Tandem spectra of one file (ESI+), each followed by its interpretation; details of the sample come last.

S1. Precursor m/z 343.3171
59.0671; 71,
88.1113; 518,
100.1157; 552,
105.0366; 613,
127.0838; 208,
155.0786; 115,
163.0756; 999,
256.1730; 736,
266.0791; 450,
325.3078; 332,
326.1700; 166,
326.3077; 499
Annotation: Losses from the precursor: H2O to 325.3078. Small ions: 88.1113 C5H14N+. No formula scored well. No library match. It comes off at 249 s.

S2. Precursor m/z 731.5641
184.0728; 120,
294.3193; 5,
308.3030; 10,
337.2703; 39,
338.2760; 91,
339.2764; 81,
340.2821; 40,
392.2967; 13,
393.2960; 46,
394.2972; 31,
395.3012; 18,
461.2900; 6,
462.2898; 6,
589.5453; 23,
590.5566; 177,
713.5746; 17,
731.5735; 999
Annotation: A weak lead: PE-Cer 38:2;O3, C40H79N2O7P, [M+H]+. (p = 0.59). It comes off at 437 s.

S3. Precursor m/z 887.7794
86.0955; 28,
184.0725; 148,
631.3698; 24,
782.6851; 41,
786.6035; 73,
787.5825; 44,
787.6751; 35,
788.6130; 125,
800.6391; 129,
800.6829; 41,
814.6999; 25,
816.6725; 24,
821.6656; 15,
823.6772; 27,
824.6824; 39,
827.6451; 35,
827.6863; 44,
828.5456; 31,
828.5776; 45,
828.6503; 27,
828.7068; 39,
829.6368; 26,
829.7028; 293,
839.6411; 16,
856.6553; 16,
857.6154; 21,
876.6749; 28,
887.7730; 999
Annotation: Losses from the precursor: C3H9N to 828.7068. Small ions: 86.0955 C5H12N+. No formula scored well. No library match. It comes off at 482 s.

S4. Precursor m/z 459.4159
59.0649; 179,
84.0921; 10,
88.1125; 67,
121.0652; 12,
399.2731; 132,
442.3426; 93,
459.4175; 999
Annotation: Small ions: 121.0652 C8H9O+, 88.1125 C5H14N+. No formula scored well. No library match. It comes off at 216 s.

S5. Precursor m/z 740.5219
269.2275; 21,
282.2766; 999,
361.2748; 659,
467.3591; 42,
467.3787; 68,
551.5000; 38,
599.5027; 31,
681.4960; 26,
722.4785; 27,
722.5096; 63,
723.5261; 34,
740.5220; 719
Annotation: Tentative composition C41H75NO8P+. A better scan would help confirm this. It comes off at 494 s.

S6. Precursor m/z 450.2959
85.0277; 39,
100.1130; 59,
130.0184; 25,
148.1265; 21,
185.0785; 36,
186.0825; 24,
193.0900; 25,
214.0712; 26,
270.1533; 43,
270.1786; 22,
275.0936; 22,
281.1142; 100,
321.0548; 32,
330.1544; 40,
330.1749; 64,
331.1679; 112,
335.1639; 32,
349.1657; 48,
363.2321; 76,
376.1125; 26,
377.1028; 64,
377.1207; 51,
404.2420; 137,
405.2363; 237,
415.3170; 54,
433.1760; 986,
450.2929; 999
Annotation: Losses from the precursor: C2H7N to 405.2363. Small ions: 100.1130 C6H14N+. No formula scored well. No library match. It comes off at 85 s.

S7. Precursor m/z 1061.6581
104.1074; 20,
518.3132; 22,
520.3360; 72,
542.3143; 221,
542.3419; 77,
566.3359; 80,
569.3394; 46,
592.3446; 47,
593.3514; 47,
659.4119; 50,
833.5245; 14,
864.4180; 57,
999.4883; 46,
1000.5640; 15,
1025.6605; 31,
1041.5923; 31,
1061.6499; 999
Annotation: Ion formula C52H100N2NaO14P2+; adduct and structure open. Another ion of the same compound would help confirm this. It comes off at 86 s.

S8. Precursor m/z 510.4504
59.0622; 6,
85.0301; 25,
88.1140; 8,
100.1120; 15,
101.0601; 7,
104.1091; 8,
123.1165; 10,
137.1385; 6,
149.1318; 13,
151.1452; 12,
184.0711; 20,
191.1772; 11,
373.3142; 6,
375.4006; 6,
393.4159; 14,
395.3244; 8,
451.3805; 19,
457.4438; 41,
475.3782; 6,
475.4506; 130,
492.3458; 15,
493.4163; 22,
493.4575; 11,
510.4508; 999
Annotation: Small ions: 149.1318 C11H17+, 123.1165 C9H15+, 100.1120 C6H14N+. No formula scored well. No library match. It comes off at 257 s.

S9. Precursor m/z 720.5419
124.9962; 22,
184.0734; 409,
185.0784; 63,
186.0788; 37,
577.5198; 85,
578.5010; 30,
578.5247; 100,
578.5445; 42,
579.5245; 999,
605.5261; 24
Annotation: Losses from the precursor: C2H8NO4P to 579.5245. Tentative composition C39H77NO8P+. The selected precursor is its M+2 isotope peak. (p = 0.68). It comes off at 409 s.

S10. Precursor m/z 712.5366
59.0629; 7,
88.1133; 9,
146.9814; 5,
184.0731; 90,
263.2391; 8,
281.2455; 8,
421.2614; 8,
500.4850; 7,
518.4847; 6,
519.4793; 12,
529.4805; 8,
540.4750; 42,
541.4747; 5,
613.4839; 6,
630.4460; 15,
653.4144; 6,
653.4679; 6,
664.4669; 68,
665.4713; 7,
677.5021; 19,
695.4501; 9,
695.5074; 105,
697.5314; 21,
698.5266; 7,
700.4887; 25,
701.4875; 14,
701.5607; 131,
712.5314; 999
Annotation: Losses from the precursor: NH3 to 695.5074, H2O + NH3 to 677.5021. No formula scored well. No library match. It comes off at 312 s.

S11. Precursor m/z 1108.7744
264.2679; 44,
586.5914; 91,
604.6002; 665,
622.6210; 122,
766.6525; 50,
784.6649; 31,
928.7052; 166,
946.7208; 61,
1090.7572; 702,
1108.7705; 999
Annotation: Ion C58H110NO18+, likely [M+H]+ of C58H109NO18; structure open. It comes off at 446 s.

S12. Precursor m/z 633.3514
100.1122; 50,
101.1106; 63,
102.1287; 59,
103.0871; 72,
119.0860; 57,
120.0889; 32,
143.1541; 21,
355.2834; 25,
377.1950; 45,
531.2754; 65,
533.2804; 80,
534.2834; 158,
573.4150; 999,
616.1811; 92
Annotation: Small ions: 119.0860 C9H11+, 103.0871 C4H11N2O+, 102.1287 C6H16N+. No formula scored well. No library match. It comes off at 130 s.

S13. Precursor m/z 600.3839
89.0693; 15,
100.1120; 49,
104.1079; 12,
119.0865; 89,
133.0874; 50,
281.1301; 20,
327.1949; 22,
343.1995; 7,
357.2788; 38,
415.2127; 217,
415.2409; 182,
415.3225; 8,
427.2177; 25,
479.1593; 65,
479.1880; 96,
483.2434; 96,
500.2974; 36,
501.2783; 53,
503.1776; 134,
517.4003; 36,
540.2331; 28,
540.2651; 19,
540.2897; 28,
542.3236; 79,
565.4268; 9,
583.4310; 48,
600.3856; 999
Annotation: Small ions: 119.0865 C9H11+, 104.1079 C5H14NO+, 100.1120 C6H14N+. No formula scored well. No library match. It comes off at 70 s.

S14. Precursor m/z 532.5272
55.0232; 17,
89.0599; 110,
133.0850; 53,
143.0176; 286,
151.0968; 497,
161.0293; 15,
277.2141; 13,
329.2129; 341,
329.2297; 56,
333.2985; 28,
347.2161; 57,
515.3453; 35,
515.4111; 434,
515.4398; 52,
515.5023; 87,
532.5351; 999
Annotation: Losses from the precursor: NH3 to 515.5023. Small ions: 89.0599 C4H9O2+. Possible markers: 89.0599 (polyethylene glycol unit). No formula scored well. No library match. It comes off at 460 s.

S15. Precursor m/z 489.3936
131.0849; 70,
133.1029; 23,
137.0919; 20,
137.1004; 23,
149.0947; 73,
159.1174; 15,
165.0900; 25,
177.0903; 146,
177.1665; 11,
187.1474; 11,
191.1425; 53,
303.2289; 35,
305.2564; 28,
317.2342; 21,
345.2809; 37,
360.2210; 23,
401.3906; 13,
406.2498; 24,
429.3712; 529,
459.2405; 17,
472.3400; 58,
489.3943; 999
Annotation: Losses from the precursor: C2H4O2 to 429.3712. Small ions: 131.0849 C10H11+. No formula scored well. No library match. It comes off at 341 s.

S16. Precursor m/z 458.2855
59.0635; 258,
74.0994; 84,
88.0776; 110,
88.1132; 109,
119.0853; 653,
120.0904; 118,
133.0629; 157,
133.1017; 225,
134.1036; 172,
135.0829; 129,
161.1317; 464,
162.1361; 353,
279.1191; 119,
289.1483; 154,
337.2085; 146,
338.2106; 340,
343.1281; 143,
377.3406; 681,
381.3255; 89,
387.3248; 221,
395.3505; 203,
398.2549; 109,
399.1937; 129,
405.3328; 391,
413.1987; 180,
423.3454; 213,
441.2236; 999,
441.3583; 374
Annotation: Small ions: 133.1017 C10H13+, 119.0853 C9H11+. No formula scored well. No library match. It comes off at 60 s.

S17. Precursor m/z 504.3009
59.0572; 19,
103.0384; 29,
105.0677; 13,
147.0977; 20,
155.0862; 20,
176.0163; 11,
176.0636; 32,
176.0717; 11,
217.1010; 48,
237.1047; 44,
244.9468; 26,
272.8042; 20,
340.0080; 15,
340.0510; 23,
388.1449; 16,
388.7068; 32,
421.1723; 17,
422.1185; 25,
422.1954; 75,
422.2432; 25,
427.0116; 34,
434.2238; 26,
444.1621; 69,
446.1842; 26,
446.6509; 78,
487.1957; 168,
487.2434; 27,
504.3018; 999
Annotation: Small ions: 155.0862 C12H11+, 103.0384 C4H7O3+. No formula scored well. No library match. It comes off at 21 s.

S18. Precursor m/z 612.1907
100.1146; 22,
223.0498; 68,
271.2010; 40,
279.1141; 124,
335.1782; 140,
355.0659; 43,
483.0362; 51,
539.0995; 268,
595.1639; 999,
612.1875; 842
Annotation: Losses from the precursor: NH3 to 595.1639. Candidate ion formulas, none certain: C28H37BrF2N3O5+ 0.14; C29H36ClN3NaO6S+ 0.11. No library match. It comes off at 74 s.

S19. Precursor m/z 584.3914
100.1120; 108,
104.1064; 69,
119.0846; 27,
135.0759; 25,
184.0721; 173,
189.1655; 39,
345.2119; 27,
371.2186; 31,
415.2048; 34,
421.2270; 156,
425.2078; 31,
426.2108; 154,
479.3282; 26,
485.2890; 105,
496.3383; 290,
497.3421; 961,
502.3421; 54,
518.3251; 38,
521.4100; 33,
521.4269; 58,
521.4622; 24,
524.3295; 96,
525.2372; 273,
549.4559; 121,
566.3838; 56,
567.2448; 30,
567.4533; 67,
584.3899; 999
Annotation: Small ions: 104.1064 C5H14NO+, 100.1120 C6H14N+. No formula scored well. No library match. It comes off at 90 s.

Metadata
Run type: pooled QC
Method: reversed-phase LC-MS, positive mode, QTOF
Dataset: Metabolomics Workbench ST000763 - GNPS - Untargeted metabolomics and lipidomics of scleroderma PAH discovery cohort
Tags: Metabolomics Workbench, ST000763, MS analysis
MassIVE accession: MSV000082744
